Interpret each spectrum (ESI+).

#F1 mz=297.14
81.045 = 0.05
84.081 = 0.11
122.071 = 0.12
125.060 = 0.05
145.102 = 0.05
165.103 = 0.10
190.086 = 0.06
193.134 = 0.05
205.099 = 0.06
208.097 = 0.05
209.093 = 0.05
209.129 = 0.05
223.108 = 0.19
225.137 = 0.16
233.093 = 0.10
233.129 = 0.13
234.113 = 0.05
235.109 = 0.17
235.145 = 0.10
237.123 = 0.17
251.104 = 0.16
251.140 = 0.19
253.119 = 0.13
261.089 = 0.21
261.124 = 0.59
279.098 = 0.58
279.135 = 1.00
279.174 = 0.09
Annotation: Reads as calcium adduct ion (CaC9H27N3O3S+). Estimated probability 0.56. tR 0.7 min.

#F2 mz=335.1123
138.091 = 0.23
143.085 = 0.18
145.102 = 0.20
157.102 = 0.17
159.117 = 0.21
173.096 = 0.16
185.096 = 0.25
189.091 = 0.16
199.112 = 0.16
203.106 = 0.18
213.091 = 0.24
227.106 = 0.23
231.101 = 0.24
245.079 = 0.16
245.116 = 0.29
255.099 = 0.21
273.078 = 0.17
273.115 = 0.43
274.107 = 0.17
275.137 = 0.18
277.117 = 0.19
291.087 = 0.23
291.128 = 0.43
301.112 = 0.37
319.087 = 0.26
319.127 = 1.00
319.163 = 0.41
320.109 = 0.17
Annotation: By mass alone: 159.117 C12H15+, 143.085 C11H11+, 138.091 C8H12NO+. tR 3.0 min.

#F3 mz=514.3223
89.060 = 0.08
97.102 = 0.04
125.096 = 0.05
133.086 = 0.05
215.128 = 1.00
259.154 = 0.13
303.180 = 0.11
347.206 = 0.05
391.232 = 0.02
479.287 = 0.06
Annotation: By mass alone: 125.096 C8H13O+, 89.060 C4H9O2+. tR 6.5 min.

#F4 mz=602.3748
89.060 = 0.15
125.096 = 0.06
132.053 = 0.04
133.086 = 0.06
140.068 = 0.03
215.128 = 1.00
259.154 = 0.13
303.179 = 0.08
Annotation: By mass alone: 133.086 C6H13O3+, 125.096 C8H13O+, 89.060 C4H9O2+. tR 6.7 min.

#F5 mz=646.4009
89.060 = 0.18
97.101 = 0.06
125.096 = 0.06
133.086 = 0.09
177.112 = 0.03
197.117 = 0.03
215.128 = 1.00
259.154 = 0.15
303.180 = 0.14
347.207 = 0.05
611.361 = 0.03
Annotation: By mass alone: 133.086 C6H13O3+, 97.101 C7H13+, 89.060 C4H9O2+. tR 6.8 min.

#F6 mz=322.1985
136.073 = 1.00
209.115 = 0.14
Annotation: Not annotated. tR 9.7 min.

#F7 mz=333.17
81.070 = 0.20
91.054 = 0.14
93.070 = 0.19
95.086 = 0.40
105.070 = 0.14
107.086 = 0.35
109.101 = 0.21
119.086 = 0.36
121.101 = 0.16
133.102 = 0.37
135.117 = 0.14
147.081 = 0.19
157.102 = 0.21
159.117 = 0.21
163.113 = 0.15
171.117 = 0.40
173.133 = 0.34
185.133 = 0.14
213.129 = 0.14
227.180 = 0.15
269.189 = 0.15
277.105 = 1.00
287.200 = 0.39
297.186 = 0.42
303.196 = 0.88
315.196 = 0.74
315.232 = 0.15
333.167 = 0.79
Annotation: By mass alone: 171.117 C13H15+, 159.117 C12H15+, 135.117 C10H15+, 133.102 C10H13+, 121.101 C9H13+, 119.086 C9H11+, 109.101 C8H13+, 107.086 C8H11+, 105.070 C8H9+, 95.086 C7H11+, 93.070 C7H9+, 91.054 C7H7+, 81.070 C6H9+. tR 9.9 min.

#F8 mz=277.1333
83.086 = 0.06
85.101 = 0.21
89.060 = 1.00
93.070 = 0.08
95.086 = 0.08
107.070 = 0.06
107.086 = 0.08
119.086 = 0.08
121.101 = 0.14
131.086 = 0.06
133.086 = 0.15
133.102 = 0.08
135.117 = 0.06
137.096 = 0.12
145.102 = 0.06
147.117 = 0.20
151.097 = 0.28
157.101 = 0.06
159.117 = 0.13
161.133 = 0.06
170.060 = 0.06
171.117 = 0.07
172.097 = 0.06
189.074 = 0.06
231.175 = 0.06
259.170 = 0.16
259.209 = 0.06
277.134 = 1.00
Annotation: By mass alone: 172.097 C8H14NO3+, 171.117 C13H15+, 161.133 C12H17+, 159.117 C12H15+, 147.117 C11H15+, 135.117 C10H15+, 133.102 C10H13+, 133.086 C6H13O3+, 131.086 C10H11+, 121.101 C9H13+, 119.086 C9H11+, 107.086 C8H11+, 107.070 C4H11O3+, 95.086 C7H11+, 93.070 C7H9+, 89.060 C4H9O2+, 85.101 C6H13+, 83.086 C6H11+. tR 10.0 min.

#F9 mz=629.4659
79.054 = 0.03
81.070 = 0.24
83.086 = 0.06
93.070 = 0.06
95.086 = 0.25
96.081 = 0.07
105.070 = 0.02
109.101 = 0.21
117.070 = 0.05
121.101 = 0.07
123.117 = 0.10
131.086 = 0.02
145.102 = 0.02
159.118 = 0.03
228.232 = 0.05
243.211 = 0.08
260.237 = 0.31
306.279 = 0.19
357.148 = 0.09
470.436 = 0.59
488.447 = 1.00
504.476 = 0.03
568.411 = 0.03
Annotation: By mass alone: 123.117 C9H15+, 121.101 C9H13+, 109.101 C8H13+, 96.081 C6H10N+, 95.086 C7H11+, 93.070 C7H9+, 83.086 C6H11+, 81.070 C6H9+. tR 10.5 min.

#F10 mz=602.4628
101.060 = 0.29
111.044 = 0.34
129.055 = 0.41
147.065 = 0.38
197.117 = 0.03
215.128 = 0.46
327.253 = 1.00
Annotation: By mass alone: 129.055 C6H9O3+, 111.044 C6H7O2+, 101.060 C5H9O2+. tR 12.2 min.

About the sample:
Source given for the study: environmental samples
Mass spectrometer: Q Exactive
Run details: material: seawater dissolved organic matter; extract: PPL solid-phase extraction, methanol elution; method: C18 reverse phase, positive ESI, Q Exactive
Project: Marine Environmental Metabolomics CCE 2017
